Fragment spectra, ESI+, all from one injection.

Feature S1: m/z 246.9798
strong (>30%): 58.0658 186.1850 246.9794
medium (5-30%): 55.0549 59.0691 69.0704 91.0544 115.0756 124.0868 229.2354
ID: Unassigned. Elutes at 2.4 min.

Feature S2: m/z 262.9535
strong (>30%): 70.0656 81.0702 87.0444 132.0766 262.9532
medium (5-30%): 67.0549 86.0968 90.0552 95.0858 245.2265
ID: No confident match or formula. Elutes at 2.0 min.

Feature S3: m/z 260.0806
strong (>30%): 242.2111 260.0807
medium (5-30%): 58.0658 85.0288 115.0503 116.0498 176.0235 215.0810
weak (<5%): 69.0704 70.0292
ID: Best ion formula, uncertain: C13H16ClNNaO+. Another ion of the same compound would help confirm this. Elutes at 2.2 min.

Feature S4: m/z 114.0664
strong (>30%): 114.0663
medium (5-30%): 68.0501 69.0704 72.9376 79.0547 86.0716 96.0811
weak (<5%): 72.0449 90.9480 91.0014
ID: Composition C4H8N3O+; not identified further. Elutes at 2.6 min.

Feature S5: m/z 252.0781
strong (>30%): 138.0218 193.0413 [C11H10ClO+ (loss of C2H5NO)] 252.0779 [C13H15ClNO2+ precursor]
medium (5-30%): 120.0115 125.0153 [C7H6Cl+] 165.0462 [C10H10Cl+ (loss of C3H5NO2)] 168.0568 [C9H11ClN+ (loss of C4H4O2)] 175.0306 [C11H8Cl+ (loss of C2H7NO2)] 203.0255 [C12H8ClO+ (loss of CH7NO)] 221.0359 [C12H10ClO2+ (loss of CH5N)]
ID: C13H15ClNO2+; most likely C13H14ClNO2 as [M+H]+. No structure assigned. Elutes at 2.1 min.
Candidates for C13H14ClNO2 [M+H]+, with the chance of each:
CNC1(c2ccccc2Cl)CCC=C(O)C1=O (in silico), p=7%
CNC1(c2ccccc2Cl)CC(O)C=CC1=O (in silico), p=4%
other, p=89%

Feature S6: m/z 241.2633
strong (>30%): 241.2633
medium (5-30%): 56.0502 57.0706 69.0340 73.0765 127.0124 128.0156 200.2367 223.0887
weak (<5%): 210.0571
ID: Fragments with one fitting formula: 73.0765 C3H9N2+, 57.0706 C4H9+, 56.0502 C3H6N+. Elutes at 1.8 min.

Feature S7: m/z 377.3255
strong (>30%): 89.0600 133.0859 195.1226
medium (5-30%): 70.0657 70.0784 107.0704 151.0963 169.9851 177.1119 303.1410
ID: Fragments with one fitting formula: 107.0704 C4H11O3+, 89.0600 C4H9O2+, 70.0657 C4H8N+. Commonly read as 89.0600 (polyethylene glycol unit), though other structures fit. Elutes at 2.1 min.

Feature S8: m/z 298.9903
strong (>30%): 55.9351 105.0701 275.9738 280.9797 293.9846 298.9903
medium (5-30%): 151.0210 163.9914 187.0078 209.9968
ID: Likely iron adduct ion: FeC10H13NO4S+. Elutes at 1.9 min.

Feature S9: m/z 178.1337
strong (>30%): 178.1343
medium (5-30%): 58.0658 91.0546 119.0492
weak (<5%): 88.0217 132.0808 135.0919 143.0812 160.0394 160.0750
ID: Best ion formula, uncertain: C10H16N3+. Elutes at 2.0 min.

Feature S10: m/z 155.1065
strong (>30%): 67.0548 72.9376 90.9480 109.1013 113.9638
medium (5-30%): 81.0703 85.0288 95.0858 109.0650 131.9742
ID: C9H15O2+; most likely C9H14O2 as [M+H]+. No structure assigned. Much of the strong signal is not assigned to this ion. Elutes at 1.8 min.

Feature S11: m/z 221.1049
strong (>30%): 73.0290 81.0704 [C6H9+] 89.0601 91.0545 [C7H7+] 93.0702 [C7H9+] 105.0700 [C8H9+] 119.0858 [C9H11+] 161.0964 164.0338 197.9514
ID: Composition C10H18KN2O+; not identified further. Another ion of the same compound would help confirm this. Elutes at 2.4 min.

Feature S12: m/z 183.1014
strong (>30%): 67.0548 [C5H7+] 81.0704 [C6H9+] 93.0701 [C7H9+ (loss of C3H6O3)] 95.0858 [C7H11+ (loss of C3H4O3)] 109.1013 [C8H13+ (loss of C2H2O3)] 113.9637 137.0961 [C9H13O+ (loss of CH2O2)] 165.0907 [C10H13O2+ (loss of H2O)] 183.1011 [C10H15O3+ precursor]
medium (5-30%): 131.9741
ID: C10H15O3+; most likely C10H14O3 as [M+H]+. No structure assigned. Elutes at 2.1 min.

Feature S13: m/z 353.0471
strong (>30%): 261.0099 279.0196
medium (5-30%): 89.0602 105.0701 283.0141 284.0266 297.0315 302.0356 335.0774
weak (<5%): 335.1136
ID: Fragments with one fitting formula: 105.0701 C8H9+, 89.0602 C4H9O2+. Elutes at 1.8 min.

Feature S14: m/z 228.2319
strong (>30%): 228.2318 [C14H30NO+ precursor]
medium (5-30%): 57.0706 [C4H9+] 60.0451 [C2H6NO+]
weak (<5%): 71.0861 [C5H11+] 85.1016 [C6H13+] 127.0123 128.0156 143.0072 183.1127 211.0609
ID: C14H30NO+; most likely C14H29NO as [M+H]+. No structure assigned. Elutes at 2.2 min.
Candidates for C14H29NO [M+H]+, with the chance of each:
N-dodecylacetamide, CCCCCCCCCCCCNC(C)=O, p=31%
other, p=69%

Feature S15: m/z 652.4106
strong (>30%): 89.0601 [C4H9O2+] 133.0859
medium (5-30%): 86.0968 87.0444 [C4H7O2+] 177.1120 184.0731
weak (<5%): 70.0657 84.0812 131.0703 [C6H11O3+] 221.1381 [C10H21O5+]
ID: Best ion formula, uncertain: C28H62NO15+. Elutes at 2.4 min.

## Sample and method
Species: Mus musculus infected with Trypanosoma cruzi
Mass spectrometer: q-exactive plus
Sample: material: left ventricle, outer wall; treatment: Trypanosoma cruzi infection; health: chronic Chagas disease
Dataset: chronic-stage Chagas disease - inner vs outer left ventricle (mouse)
